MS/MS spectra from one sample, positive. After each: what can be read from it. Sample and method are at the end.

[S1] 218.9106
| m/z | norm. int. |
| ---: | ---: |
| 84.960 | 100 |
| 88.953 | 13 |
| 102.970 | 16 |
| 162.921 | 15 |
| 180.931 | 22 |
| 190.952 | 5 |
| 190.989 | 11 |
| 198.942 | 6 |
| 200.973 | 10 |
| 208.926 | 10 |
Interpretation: Likely inorganic or metal-containing ion. (p = 0.80). RT 0.3 min.

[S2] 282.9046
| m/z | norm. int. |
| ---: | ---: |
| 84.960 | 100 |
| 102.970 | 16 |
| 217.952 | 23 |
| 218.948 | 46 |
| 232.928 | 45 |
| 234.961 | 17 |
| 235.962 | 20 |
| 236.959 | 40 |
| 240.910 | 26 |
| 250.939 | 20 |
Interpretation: Likely inorganic or metal-containing ion. (p = 0.80). RT 0.3 min.

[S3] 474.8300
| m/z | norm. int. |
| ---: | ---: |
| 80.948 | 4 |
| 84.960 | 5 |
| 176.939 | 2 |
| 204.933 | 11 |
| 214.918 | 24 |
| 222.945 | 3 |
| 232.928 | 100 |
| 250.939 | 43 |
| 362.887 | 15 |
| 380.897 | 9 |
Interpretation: Likely inorganic or metal-containing ion. (p = 0.80). RT 0.3 min.

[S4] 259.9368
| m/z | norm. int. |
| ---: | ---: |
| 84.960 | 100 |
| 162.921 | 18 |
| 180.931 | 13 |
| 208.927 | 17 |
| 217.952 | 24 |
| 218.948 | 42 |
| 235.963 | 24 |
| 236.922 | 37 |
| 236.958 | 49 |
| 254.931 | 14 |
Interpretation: Likely inorganic or metal-containing ion. (p = 0.80). RT 0.3 min.

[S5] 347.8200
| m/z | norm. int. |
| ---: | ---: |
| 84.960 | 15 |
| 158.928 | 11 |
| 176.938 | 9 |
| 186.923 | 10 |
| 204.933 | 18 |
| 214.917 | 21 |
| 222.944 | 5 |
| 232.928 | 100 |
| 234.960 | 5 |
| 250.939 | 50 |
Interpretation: Likely inorganic or metal-containing ion. (p = 0.80). RT 0.2 min.

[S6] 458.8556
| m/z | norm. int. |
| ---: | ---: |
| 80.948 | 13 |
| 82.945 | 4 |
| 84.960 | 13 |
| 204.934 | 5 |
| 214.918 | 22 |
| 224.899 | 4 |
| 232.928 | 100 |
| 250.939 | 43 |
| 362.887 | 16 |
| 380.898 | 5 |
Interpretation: Likely inorganic or metal-containing ion. (p = 0.80). RT 0.3 min.

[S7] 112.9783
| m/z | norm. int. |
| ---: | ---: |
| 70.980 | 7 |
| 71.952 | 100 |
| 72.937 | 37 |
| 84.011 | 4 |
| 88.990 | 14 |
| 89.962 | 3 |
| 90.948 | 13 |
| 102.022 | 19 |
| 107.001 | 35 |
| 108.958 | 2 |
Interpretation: Reads as calcium adduct ion (CaC2H3NO2+). (p = 0.59). RT 0.2 min.

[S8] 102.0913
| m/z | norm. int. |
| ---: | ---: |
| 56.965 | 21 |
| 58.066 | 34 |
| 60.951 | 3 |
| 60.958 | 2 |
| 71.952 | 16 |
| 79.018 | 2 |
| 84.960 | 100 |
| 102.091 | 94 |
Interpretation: Ion formula probably C5H12NO+. Much of the strong signal is not assigned to this ion. RT 0.3 min.

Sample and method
Acquired on: Q Exactive
Run type: blank
Title: ONR Primary - Rat - fecal
MassIVE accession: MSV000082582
